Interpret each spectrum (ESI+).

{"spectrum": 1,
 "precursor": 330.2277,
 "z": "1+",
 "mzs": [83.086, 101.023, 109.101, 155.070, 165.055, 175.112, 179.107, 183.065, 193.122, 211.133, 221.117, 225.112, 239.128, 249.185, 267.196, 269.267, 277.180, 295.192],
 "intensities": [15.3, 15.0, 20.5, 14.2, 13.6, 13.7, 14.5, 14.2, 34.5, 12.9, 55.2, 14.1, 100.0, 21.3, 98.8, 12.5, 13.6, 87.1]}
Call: C17H32NO5+; most likely C17H28O5 as [M+NH4]+. No structure assigned. Eluted at 583 s.

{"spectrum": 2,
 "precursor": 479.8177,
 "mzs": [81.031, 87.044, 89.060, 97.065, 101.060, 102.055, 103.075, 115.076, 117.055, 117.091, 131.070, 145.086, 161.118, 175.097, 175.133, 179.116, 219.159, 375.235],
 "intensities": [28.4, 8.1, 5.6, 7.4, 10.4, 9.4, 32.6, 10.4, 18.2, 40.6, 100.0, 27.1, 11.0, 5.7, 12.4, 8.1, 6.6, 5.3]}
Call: Fragments with one fitting formula: 145.086 C7H13O3+, 131.070 C6H11O3+, 117.091 C6H13O2+, 117.055 C5H9O3+, 115.076 C6H11O2+, 103.075 C5H11O2+, 102.055 C4H8NO2+, 101.060 C5H9O2+, 97.065 C6H9O+, 89.060 C4H9O2+, 87.044 C4H7O2+. Eluted at 611 s.

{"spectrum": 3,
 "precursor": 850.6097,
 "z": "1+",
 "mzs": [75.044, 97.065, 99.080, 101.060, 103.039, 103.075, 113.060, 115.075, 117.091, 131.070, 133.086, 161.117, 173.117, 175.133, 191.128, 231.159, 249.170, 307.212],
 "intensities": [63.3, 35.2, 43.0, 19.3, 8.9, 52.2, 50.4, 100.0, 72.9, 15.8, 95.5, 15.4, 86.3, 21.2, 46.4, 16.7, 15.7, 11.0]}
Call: Tentative composition C41H88NO16+. Eluted at 554 s.
Peak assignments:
- 75.044 C3H7O2+
- 97.065 C6H9O+
- 99.080 C6H11O+
- 101.060 C5H9O2+
- 103.039 C4H7O3+
- 103.075 C5H11O2+
- 113.060 C6H9O2+
- 115.075 C6H11O2+
- 117.091 C6H13O2+
- 131.070 C6H11O3+
- 133.086 C6H13O3+
- 161.117 C8H17O3+
- 173.117 C9H17O3+
- 175.133 C9H19O3+
- 191.128 C9H19O4+
- 231.159 C12H23O4+
- 249.170 C12H25O5+
- 307.212 C15H31O6+

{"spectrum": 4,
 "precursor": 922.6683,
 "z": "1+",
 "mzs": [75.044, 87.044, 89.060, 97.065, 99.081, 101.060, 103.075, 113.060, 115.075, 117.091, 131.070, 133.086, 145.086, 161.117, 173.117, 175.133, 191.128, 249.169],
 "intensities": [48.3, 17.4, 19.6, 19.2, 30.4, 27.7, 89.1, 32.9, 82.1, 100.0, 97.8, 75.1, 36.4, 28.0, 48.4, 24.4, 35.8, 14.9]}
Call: Fragments with one fitting formula: 173.117 C9H17O3+, 161.117 C8H17O3+, 145.086 C7H13O3+, 133.086 C6H13O3+, 131.070 C6H11O3+, 117.091 C6H13O2+, 115.075 C6H11O2+, 113.060 C6H9O2+, 103.075 C5H11O2+, 101.060 C5H9O2+, 99.081 C6H11O+, 97.065 C6H9O+, 89.060 C4H9O2+, 87.044 C4H7O2+, 75.044 C3H7O2+. Often a marker: 133.086 (polyethylene glycol unit), 89.060 (polyethylene glycol unit); isomers are possible. Eluted at 595 s.

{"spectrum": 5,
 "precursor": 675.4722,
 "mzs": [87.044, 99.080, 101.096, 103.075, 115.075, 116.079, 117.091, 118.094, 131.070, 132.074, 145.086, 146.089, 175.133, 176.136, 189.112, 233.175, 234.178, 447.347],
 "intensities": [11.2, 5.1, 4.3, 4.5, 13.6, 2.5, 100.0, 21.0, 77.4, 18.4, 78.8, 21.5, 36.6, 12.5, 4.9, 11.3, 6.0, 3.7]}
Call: C32H68NO13+; most likely C32H64O13 as [M+NH4]+. No structure assigned. The selected precursor is its M+1 isotope peak. Eluted at 573 s.

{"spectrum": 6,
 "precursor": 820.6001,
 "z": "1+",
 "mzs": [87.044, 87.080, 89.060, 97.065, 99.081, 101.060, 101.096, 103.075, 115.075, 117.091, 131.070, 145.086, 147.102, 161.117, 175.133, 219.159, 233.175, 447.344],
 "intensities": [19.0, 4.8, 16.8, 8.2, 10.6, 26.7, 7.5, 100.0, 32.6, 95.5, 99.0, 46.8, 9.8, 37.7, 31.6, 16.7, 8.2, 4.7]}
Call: Tentative composition C40H86NO15+. Eluted at 584 s.
Peak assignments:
- 87.044 C4H7O2+
- 87.080 C5H11O+
- 89.060 C4H9O2+
- 97.065 C6H9O+
- 99.081 C6H11O+
- 101.060 C5H9O2+
- 101.096 C6H13O+
- 103.075 C5H11O2+
- 115.075 C6H11O2+
- 117.091 C6H13O2+
- 131.070 C6H11O3+
- 145.086 C7H13O3+
- 147.102 C7H15O3+
- 161.117 C8H17O3+
- 175.133 C9H19O3+
- 219.159 C11H23O4+
- 233.175 C12H25O4+
Candidates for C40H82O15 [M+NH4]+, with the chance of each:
- CC(CO)OCC(C)OCC(C)OCC(C)OCC(C)OCC(C)OCC(C)OCC(C)OCC(C)OCC(C)OCC(C)OCC(C)OCCOCCO (in silico): 0.10
- none of these: 0.90

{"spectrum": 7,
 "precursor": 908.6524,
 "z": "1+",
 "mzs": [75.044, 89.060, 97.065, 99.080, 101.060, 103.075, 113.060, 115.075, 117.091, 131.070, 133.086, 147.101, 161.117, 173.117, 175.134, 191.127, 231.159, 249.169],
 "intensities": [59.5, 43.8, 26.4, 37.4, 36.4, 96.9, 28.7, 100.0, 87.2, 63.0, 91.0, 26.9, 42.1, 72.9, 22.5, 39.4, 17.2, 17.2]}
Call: Fragments with one fitting formula: 173.117 C9H17O3+, 161.117 C8H17O3+, 147.101 C7H15O3+, 133.086 C6H13O3+, 131.070 C6H11O3+, 117.091 C6H13O2+, 115.075 C6H11O2+, 113.060 C6H9O2+, 103.075 C5H11O2+, 101.060 C5H9O2+, 99.080 C6H11O+, 97.065 C6H9O+, 89.060 C4H9O2+, 75.044 C3H7O2+. Often a marker: 133.086 (polyethylene glycol unit), 89.060 (polyethylene glycol unit); isomers are possible. Eluted at 579 s.

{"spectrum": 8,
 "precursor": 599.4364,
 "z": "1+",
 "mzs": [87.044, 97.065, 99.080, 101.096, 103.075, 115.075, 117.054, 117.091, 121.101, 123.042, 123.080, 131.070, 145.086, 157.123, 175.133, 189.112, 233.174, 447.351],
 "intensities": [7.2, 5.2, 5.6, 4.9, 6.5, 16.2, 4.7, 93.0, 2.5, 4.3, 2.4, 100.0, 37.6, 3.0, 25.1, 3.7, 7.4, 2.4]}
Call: [M+H]+ of C30H62O11, probably PPG (10), CC(O)COC(C)COC(C)COC(C)COC(C)COC(C)COC(C)COC(C)COC(C)COC(C)CO. Eluted at 550 s.
Peak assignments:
- 87.044 C4H7O2+
- 97.065 C6H9O+
- 99.080 C6H11O+
- 101.096 C6H13O+
- 103.075 C5H11O2+ from *C(C)OCC(C)O
- 115.075 C6H11O2+
- 117.054 C5H9O3+
- 117.091 C6H13O2+
- 131.070 C6H11O3+
- 145.086 C7H13O3+
- 175.133 C9H19O3+
- 233.174 C12H25O4+
Candidates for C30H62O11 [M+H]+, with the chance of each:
- PPG (10), CC(O)COC(C)COC(C)COC(C)COC(C)COC(C)COC(C)COC(C)COC(C)COC(C)CO: 0.72
- CC(O)COC(C)COC(C)COC(C)COC(C)COCC(C)OCC(C)OCC(C)OCC(C)OCC(C)O: 0.14
- none of these: 0.14

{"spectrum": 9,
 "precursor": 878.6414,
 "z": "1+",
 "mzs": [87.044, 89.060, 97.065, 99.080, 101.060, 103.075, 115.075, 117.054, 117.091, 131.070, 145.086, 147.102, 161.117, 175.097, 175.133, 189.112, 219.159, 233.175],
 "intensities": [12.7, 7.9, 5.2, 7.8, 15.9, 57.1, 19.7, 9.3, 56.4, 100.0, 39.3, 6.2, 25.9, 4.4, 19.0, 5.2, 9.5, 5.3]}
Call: Fragments with one fitting formula: 161.117 C8H17O3+, 147.102 C7H15O3+, 145.086 C7H13O3+, 131.070 C6H11O3+, 117.091 C6H13O2+, 117.054 C5H9O3+, 115.075 C6H11O2+, 103.075 C5H11O2+, 101.060 C5H9O2+, 99.080 C6H11O+, 97.065 C6H9O+, 89.060 C4H9O2+, 87.044 C4H7O2+. Eluted at 598 s.

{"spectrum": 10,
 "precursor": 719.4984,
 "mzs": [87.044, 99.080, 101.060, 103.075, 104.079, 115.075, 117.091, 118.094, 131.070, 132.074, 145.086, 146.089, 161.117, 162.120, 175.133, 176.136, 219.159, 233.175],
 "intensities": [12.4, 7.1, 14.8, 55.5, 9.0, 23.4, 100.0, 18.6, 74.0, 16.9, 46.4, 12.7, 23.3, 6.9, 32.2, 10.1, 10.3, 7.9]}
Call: Fragments with one fitting formula: 161.117 C8H17O3+, 145.086 C7H13O3+, 131.070 C6H11O3+, 117.091 C6H13O2+, 115.075 C6H11O2+, 103.075 C5H11O2+, 101.060 C5H9O2+, 99.080 C6H11O+, 87.044 C4H7O2+. Eluted at 570 s.

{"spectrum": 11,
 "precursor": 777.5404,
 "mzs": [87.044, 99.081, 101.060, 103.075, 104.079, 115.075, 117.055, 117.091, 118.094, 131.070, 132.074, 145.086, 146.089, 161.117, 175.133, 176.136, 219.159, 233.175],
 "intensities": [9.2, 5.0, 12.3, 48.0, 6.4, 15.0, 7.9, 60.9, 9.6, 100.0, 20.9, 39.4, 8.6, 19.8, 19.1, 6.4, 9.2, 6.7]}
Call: Fragments with one fitting formula: 161.117 C8H17O3+, 145.086 C7H13O3+, 131.070 C6H11O3+, 117.091 C6H13O2+, 117.055 C5H9O3+, 115.075 C6H11O2+, 103.075 C5H11O2+, 101.060 C5H9O2+, 99.081 C6H11O+, 87.044 C4H7O2+. Eluted at 589 s.

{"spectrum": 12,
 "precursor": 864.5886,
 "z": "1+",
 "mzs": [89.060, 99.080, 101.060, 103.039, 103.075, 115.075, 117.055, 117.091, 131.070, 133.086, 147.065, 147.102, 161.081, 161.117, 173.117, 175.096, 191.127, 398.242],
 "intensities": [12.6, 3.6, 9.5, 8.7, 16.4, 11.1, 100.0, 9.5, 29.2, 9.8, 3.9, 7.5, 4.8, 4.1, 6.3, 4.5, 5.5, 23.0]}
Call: Fragments with one fitting formula: 173.117 C9H17O3+, 147.102 C7H15O3+, 133.086 C6H13O3+, 131.070 C6H11O3+, 117.091 C6H13O2+, 117.055 C5H9O3+, 115.075 C6H11O2+, 103.075 C5H11O2+, 103.039 C4H7O3+, 101.060 C5H9O2+, 89.060 C4H9O2+. Eluted at 567 s.

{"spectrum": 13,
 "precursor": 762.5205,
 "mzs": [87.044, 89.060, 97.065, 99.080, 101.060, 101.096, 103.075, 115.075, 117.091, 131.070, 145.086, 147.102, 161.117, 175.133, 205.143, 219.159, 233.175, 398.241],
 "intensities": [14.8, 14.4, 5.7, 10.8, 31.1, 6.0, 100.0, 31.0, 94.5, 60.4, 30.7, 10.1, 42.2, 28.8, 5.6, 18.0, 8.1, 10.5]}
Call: C36H76NO15+; most likely C36H72O15 as [M+NH4]+. No structure assigned. Likely class: Carboxylic acids and derivatives. Eluted at 566 s.
Peak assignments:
- 87.044 C4H7O2+
- 89.060 C4H9O2+
- 97.065 C6H9O+
- 99.080 C6H11O+
- 101.060 C5H9O2+
- 101.096 C6H13O+
- 103.075 C5H11O2+
- 115.075 C6H11O2+
- 117.091 C6H13O2+
- 131.070 C6H11O3+
- 145.086 C7H13O3+
- 147.102 C7H15O3+
- 161.117 C8H17O3+
- 175.133 C9H19O3+
- 205.143 C10H21O4+
- 219.159 C11H23O4+
- 233.175 C12H25O4+

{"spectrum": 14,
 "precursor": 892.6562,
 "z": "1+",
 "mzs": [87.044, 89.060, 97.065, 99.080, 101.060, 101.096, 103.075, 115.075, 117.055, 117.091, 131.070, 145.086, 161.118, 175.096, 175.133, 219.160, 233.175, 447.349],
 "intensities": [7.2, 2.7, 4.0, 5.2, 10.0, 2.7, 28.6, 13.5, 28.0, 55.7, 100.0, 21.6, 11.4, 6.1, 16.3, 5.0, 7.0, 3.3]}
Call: Fragments with one fitting formula: 161.118 C8H17O3+, 145.086 C7H13O3+, 131.070 C6H11O3+, 117.091 C6H13O2+, 117.055 C5H9O3+, 115.075 C6H11O2+, 103.075 C5H11O2+, 101.060 C5H9O2+, 99.080 C6H11O+, 87.044 C4H7O2+. Eluted at 615 s.

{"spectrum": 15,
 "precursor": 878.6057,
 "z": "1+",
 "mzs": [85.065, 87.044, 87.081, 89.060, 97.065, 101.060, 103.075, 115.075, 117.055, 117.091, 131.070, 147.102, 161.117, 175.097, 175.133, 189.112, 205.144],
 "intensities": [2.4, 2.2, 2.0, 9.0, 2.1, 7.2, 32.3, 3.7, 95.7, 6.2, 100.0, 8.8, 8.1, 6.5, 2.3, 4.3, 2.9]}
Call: Tentative composition C42H88NO17+. The call may need more than this one scan. Eluted at 582 s.
Peak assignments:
- 89.060 C4H9O2+
- 101.060 C5H9O2+
- 103.075 C5H11O2+
- 117.055 C5H9O3+
- 117.091 C6H13O2+
- 131.070 C6H11O3+
- 147.102 C7H15O3+
- 161.117 C8H17O3+
- 175.097 C8H15O4+
- 189.112 C9H17O4+
Candidates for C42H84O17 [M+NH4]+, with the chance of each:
- CCCCCCCCCCCC(=O)OCCOCCOCCOCCOCCOCCOCCOCCOCCOCCOCCOCCOCCOCCOCCO: 0.47
- none of these: 0.53

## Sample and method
Source given for the study: environmental samples
Mass spectrometer: Q Exactive
Study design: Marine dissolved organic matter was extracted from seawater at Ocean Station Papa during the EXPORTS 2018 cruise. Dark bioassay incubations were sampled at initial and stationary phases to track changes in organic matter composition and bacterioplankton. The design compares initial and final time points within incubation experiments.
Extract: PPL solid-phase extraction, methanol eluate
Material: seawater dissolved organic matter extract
Setting: dark incubation experiment
Study: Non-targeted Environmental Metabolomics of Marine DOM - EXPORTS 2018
